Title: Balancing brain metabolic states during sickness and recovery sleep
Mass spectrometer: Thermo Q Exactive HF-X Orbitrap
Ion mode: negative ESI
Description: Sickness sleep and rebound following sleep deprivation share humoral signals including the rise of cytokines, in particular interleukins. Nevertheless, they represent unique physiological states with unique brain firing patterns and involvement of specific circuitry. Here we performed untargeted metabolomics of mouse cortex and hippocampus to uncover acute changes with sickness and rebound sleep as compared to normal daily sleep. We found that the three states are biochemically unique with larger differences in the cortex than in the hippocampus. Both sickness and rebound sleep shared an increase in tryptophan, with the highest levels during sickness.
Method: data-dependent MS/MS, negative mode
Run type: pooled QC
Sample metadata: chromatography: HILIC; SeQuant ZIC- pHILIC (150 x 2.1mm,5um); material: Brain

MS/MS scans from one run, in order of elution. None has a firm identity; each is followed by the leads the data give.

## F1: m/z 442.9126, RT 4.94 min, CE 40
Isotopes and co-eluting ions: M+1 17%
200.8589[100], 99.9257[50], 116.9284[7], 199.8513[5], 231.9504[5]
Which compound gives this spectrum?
Likely inorganic or metal-containing ion.

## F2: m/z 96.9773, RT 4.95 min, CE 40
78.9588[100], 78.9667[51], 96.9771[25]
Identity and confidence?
Likely inorganic or metal-containing ion. The spectrum may be mixed.

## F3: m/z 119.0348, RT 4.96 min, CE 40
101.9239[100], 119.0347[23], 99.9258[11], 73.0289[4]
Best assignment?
Likely inorganic or metal-containing ion. The spectrum may be mixed.

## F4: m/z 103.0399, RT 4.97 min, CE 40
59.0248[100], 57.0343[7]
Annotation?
Ion formula C4H7O3-; adduct and structure open. Some main peaks are unassigned, so the spectrum may be mixed. The spectrum may be mixed.

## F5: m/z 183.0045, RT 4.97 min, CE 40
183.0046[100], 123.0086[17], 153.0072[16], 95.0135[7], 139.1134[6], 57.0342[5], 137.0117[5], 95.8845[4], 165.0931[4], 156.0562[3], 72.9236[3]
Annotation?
Ion formula C6H3N2O5-; adduct and structure open.

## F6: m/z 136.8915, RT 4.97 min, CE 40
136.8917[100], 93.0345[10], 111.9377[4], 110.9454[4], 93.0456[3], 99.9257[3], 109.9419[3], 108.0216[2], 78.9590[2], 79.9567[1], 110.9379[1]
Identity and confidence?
No annotation.

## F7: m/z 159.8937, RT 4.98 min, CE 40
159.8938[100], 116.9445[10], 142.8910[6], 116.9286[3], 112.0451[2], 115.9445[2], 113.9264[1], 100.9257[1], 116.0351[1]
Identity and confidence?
Likely inorganic or metal-containing ion.

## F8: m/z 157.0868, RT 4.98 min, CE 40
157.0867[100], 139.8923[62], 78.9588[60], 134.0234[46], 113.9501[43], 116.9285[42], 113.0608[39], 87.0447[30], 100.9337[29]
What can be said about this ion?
Likely formula C8H14O3 ([M-H]-, ion C8H13O3-). The spectrum may be mixed.

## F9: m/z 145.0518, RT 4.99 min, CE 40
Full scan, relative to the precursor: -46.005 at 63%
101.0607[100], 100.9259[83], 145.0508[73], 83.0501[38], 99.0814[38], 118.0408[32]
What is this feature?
Ion formula C6H9O4-; adduct and structure open.

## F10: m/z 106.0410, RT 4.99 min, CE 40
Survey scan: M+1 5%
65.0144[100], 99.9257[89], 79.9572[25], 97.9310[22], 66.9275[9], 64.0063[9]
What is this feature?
Likely formula C5H5N3 ([M-H]-, ion C5H4N3-). Some main peaks are unassigned, so the spectrum may be mixed.

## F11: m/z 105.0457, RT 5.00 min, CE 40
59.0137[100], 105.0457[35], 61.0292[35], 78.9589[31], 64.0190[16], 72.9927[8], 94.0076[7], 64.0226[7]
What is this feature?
Best ion formula, uncertain: C6H5N2-. This ion alone may not settle the call. Some main peaks are unassigned, so the spectrum may be mixed. The spectrum may be mixed.

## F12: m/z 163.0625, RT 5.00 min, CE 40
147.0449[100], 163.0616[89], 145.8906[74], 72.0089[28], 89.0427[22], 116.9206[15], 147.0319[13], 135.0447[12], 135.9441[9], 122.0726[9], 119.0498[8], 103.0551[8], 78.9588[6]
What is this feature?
No annotation. The spectrum may be mixed.

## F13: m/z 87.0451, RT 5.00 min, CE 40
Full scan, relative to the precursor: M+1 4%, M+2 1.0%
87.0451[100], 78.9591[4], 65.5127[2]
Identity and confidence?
Ion formula C4H7O2-; adduct and structure open. A better scan would help confirm this.

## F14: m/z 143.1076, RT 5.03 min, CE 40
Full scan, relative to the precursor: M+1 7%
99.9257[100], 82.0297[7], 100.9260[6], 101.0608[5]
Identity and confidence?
Likely formula C8H16O2 ([M-H]-, ion C8H15O2-). Some main peaks are unassigned, so the spectrum may be mixed.

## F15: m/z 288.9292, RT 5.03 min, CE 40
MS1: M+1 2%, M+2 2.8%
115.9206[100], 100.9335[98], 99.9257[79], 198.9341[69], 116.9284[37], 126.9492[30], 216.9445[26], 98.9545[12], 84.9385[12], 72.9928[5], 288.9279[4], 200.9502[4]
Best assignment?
Likely inorganic or metal-containing ion.

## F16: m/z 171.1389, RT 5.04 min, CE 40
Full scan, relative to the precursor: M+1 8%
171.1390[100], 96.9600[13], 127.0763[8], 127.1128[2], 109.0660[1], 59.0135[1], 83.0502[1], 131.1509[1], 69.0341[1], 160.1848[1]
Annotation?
Likely formula C10H20O2 ([M-H]-, ion C10H19O2-).

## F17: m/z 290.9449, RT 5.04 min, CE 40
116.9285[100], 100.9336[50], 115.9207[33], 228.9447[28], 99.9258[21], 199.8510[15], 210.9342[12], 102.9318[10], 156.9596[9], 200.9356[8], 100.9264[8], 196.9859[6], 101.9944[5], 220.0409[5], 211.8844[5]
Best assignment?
Likely inorganic or metal-containing ion.

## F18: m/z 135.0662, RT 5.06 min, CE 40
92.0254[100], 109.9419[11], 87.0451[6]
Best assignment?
Ion formula C5H11O4-; adduct and structure open. The spectrum may be mixed.

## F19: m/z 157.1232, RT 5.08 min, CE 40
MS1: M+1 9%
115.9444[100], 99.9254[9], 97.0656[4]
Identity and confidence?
Ion formula C9H17O2-; adduct and structure open. A better scan would help confirm this. Some main peaks are unassigned, so the spectrum may be mixed.
